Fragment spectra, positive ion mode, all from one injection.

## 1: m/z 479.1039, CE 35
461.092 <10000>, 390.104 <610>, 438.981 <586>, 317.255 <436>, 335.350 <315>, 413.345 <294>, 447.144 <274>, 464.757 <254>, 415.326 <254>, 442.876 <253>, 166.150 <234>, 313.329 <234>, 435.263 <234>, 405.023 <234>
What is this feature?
Formula candidates: C18H23O15+, score 0.85. Neutral losses: H2O to 461.092. It comes off at 32.8 min.

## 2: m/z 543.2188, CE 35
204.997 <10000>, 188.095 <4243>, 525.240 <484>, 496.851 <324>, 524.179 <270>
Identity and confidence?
Formula candidates: C24H35N2O12+, score 0.08. It comes off at 33.3 min.

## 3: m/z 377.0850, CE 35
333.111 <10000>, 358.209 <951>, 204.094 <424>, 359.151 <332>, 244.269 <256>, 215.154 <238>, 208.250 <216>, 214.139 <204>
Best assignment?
Formula candidates: C22H17O4S+, score 0.27. It comes off at 33.4 min.

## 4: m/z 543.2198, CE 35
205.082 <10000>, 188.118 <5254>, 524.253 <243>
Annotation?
No confident match or formula. It comes off at 33.4 min.

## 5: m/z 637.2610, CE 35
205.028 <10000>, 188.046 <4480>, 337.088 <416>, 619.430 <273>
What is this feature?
Formula candidates: C22H47N4O13P2+, score 0.50. It comes off at 33.3 min.

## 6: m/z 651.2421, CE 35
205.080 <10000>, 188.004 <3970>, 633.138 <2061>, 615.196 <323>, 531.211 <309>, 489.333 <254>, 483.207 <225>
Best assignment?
Formula candidates: C34H36N4NaO8+, score 0.11. It comes off at 33.7 min.

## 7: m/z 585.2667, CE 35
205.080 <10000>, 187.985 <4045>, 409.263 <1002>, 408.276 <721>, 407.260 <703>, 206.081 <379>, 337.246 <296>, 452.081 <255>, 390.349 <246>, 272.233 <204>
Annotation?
Formula candidates: C27H46N4O4PS2+, score 0.20. It comes off at 33.6 min.

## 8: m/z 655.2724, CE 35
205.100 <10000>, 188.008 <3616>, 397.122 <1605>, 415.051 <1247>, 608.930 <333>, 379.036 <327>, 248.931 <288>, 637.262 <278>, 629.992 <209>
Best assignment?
No annotation. It comes off at 33.8 min.

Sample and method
Listed for the study as a whole: Petroselinum crispum, blank sample
MS platform: LTQ-FT (Thermo Fisher Scientific)
This injection: organism: Petroselinum crispum; cultivar: Paramount; treatment: cultivation shelf grown; tissue: shoot
Study: LC-MS analysis of parsley
